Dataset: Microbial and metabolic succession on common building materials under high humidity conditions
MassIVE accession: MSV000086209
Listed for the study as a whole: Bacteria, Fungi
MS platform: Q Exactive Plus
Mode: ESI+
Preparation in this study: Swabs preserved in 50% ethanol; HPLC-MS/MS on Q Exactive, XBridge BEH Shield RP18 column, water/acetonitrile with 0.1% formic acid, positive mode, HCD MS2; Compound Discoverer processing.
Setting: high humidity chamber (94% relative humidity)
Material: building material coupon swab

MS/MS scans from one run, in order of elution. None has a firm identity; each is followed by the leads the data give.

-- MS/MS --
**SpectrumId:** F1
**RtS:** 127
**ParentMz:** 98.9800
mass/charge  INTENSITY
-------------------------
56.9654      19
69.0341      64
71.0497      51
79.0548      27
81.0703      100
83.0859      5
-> Not annotated.

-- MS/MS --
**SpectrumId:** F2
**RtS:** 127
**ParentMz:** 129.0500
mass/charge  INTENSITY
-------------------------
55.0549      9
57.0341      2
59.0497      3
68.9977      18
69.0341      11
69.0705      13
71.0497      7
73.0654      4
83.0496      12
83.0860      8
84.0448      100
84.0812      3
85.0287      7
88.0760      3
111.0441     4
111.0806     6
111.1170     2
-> Small ions: 69.0705 C5H9+, 55.0549 C4H7+.

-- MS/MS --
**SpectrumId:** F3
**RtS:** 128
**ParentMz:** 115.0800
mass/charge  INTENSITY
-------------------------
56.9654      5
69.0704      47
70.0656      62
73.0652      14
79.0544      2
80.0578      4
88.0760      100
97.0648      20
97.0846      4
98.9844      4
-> No annotation.

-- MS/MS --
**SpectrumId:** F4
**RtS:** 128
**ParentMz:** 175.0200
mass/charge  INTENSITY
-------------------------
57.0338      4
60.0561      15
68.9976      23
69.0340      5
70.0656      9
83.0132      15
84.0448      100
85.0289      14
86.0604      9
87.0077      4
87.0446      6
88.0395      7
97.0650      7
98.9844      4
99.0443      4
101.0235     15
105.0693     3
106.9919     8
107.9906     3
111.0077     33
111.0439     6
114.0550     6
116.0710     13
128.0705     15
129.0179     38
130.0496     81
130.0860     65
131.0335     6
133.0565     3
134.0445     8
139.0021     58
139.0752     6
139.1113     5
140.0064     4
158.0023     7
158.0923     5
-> Unassigned.

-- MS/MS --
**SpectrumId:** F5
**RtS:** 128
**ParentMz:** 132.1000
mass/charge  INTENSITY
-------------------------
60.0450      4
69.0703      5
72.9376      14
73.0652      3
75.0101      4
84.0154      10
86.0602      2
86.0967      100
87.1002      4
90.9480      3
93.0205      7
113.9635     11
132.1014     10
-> C6H14NO2+; most likely C6H13NO2 as [M+H]+. No structure assigned.
Peak assignments: 132.1014: C6H14NO2+ (precursor) | 86.0967: C5H12N+ (CH2O2 lost) | 69.0703: C5H9+ (CH5NO2 lost)

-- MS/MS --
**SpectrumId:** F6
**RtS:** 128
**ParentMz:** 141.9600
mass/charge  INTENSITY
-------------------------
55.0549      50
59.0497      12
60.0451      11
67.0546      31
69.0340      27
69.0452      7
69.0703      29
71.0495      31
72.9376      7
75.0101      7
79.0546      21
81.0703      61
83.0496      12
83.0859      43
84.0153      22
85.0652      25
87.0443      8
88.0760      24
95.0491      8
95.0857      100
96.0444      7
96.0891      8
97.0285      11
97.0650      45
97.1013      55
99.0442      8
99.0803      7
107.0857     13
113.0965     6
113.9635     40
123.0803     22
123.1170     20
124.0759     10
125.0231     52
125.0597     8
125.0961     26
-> Unknown.

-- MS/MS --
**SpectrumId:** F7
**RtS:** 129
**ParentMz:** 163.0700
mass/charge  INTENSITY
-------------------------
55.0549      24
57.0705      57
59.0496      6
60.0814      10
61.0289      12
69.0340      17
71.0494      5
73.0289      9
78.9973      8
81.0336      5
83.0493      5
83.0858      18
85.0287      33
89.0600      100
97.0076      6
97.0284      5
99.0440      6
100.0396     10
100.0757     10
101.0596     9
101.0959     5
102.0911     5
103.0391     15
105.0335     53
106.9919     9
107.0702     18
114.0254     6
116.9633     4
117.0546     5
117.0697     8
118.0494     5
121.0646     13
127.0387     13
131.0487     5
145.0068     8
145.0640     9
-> Small ions: 118.0494 C4H8NO3+, 107.0702 C4H11O3+, 103.0391 C4H7O3+, 100.0757 C5H10NO+, 100.0396 C4H6NO2+, 89.0600 C4H9O2+, 85.0287 C4H5O2+, 73.0289 C3H5O2+, 61.0289 C2H5O2+, 60.0814 C3H10N+, 59.0496 C3H7O+. Often a marker: 89.0600 (polyethylene glycol unit), 85.0287 (the acylcarnitine marker); isomers are possible.

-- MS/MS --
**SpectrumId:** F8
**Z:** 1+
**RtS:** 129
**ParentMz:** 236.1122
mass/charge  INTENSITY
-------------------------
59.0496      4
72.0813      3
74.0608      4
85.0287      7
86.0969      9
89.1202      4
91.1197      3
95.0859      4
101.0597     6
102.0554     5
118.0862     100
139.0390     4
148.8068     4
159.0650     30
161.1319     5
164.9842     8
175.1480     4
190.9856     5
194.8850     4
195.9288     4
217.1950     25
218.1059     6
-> C9H18NO6+; most likely C9H17NO6 as [M+H]+. No structure assigned.
Candidates, with the chance of each: triacetin, CC(=O)OCC(COC(C)=O)OC(C)=O as [M+NH4]+: 0.16 | 2-[[bis(2-hydroxyethyl)amino]methyl]butanedioic acid, O=C(O)CC(CN(CCO)CCO)C(=O)O as [M+H]+: 0.06 | not listed: 0.78
Peak assignments: 159.0650: C7H11O4+ (C2H7NO2 lost) | 139.0390: C7H7O3+ (C2H11NO3 lost) | 118.0862: C5H12NO2+ | 102.0554: C4H8NO2+ | 101.0597: C5H9O2+ | 95.0859: C7H11+ | 86.0969: C5H12N+ | 85.0287: C4H5O2+ | 74.0608: C3H8NO+

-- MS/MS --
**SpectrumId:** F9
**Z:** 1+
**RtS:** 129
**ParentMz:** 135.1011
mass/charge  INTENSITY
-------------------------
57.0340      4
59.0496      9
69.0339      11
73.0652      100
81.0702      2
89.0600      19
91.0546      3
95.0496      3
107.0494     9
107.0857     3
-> Likely 2-(2-Ethoxyethoxy)ethanol, CCOCCOCCO (C6H14O3, [M+H]+).
Candidates for C6H14O3 [M+H]+, with the chance of each: 2-(2-Ethoxyethoxy)ethanol, CCOCCOCCO: 0.77 | not listed: 0.23
Peak assignments: 89.0600: C4H9O2+ (C2H6O lost) | 73.0652: C4H9O+ from *CCOCC | 69.0339: C4H5O+ (C2H10O2 lost) | 59.0496: C3H7O+ (C3H8O2 lost)

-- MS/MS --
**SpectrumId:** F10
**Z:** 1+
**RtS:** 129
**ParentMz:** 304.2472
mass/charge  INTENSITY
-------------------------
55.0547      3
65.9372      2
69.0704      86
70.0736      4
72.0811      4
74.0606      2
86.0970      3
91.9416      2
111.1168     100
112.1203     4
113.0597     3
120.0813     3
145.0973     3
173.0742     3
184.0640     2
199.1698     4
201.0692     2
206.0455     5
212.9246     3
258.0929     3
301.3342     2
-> [M+NH4]+ of C16H30O4; best candidate, uncertain: 2,2,4-Trimethyl-1,3-pentadienol diisobutyrate, CC(C)C(=O)OCC(C)(C)C(OC(=O)C(C)C)C(C)C.
Candidates for C16H30O4 [M+NH4]+, with the chance of each: 2,2,4-Trimethyl-1,3-pentadienol diisobutyrate, CC(C)C(=O)OCC(C)(C)C(OC(=O)C(C)C)C(C)C: 0.64 | (3-butanoyloxy-2,2,4-trimethylpentyl) butanoate, CCCC(=O)OCC(C)(C)C(OC(=O)CCC)C(C)C: 0.04 | not listed: 0.32
Peak assignments: 111.1168: C8H15+ | 69.0704: C5H9+

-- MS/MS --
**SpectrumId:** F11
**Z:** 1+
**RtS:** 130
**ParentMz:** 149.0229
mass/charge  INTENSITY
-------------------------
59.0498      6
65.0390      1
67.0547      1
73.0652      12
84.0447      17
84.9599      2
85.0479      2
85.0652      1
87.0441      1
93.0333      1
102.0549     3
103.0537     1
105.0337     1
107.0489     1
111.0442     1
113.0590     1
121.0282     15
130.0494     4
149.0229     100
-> Tentative composition C8H5O3+.

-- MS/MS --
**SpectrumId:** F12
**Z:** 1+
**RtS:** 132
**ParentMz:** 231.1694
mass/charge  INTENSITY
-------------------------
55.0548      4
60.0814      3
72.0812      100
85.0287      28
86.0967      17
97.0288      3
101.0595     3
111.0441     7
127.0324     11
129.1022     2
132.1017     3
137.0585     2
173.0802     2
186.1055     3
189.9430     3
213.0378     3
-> C11H23N2O3+; most likely C11H22N2O3 as [M+H]+. No structure assigned.
Candidates for C11H22N2O3 [M+H]+, with the chance of each: Valylleucine, CC(C)CC(NC(=O)C(N)C(C)C)C(=O)O: 0.07 | ValylIsoleucine, CCC(C)C(NC(=O)C(N)C(C)C)C(=O)O: 0.07 | not listed: 0.86
Peak assignments: 111.0441: C6H7O2+ | 86.0967: C5H12N+ | 85.0287: C4H5O2+ | 72.0812: C4H10N+

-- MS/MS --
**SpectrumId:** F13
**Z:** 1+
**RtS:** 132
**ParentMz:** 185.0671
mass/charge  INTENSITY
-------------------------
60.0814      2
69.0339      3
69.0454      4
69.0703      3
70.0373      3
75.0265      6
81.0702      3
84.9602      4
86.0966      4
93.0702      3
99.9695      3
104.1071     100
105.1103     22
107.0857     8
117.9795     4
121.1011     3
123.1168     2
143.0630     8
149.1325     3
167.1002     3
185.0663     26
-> [M+H]+ of C5H13NO4S; best candidate, uncertain: choline sulfate, C[N+](C)(C)CCOS(=O)(=O)[O-]. What was isolated is the M+1 isotope of that ion.

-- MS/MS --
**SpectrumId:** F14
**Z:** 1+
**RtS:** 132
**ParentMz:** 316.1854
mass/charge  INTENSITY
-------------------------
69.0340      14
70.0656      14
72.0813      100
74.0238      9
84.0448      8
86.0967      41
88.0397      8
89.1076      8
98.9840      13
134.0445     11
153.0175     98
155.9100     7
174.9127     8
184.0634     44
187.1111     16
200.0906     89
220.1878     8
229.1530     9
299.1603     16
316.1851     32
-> Tentative composition C14H26N3O5+. Class: Carboxylic acids and derivatives.
Candidates for C14H25N3O5 [M+H]+, with the chance of each: CCC(C)C(NC(=O)C1OC1C(=O)O)C(=O)NCCCCN: 0.10 | CC(C)CC(NC(=O)C1OC1C(=O)O)C(=O)NCCCCN: 0.08 | not listed: 0.82
Peak assignments: 316.1851: C14H26N3O5+ (precursor) | 299.1603: C14H23N2O5+ (NH3 lost) | 200.0906: C9H14NO4+ | 187.1111: C13H15O+ | 184.0634: C11H8N2O+• | 153.0175: C7H5O4+ | 134.0445: C4H8NO4+ | 89.1076: C4H13N2+ | 88.0397: C3H6NO2+ | 86.0967: C5H12N+ | 84.0448: C4H6NO+ | 74.0238: C2H4NO2+ | 72.0813: C4H10N+ | 70.0656: C4H8N+ | 69.0340: C4H5O+

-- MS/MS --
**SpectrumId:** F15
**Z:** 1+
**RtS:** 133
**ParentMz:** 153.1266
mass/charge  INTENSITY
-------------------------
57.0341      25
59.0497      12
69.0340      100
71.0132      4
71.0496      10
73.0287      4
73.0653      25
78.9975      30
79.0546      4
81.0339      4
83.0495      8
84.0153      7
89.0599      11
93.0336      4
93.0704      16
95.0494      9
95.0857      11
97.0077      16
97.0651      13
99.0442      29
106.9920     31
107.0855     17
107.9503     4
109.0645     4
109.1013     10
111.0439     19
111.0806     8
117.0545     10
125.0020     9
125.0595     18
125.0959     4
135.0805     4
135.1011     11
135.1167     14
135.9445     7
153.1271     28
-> C10H17O+; most likely C10H16O as [M+H]+. No structure assigned.
Candidates for C10H16O [M+H]+, with the chance of each: Pinocarveol, C=C1C(O)CC2CC1C2(C)C: 0.04 | Pulegone, CC(C)=C1CCC(C)CC1=O: 0.04 | Myrtenol, CC1(C)C2CC=C(CO)C1C2: 0.03 | Fenchone, CC12CCC(C1)C(C)(C)C2=O: 0.03 | not listed: 0.86
Peak assignments: 153.1271: C10H17O+ (precursor) | 135.1167: C10H15+ (H2O lost) | 111.0806: C7H11O+ (C3H6 lost) | 109.1013: C8H13+ (C2H4O lost) | 107.0855: C8H11+ (C2H6O lost) | 97.0651: C6H9O+ (C4H8 lost) | 95.0857: C7H11+ (C3H6O lost) | 95.0494: C6H7O+ (C4H10 lost) | 93.0704: C7H9+ (C3H8O lost) | 83.0495: C5H7O+ (C5H10 lost) | 73.0653: C4H9O+ (C6H8 lost) | 71.0496: C4H7O+ (C6H10 lost) | 69.0340: C4H5O+ (C6H12 lost) | 59.0497: C3H7O+ (C7H10 lost) | 57.0341: C3H5O+ (C7H12 lost)

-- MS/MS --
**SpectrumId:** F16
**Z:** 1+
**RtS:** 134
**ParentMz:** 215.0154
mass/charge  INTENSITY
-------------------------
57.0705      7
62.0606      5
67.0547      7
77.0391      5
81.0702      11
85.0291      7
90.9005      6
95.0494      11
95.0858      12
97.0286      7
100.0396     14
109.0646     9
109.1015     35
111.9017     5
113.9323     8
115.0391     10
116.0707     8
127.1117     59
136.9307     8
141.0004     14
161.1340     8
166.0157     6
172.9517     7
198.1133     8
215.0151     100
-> Tentative composition C6H8NaO7+. This ion alone may not settle the call.
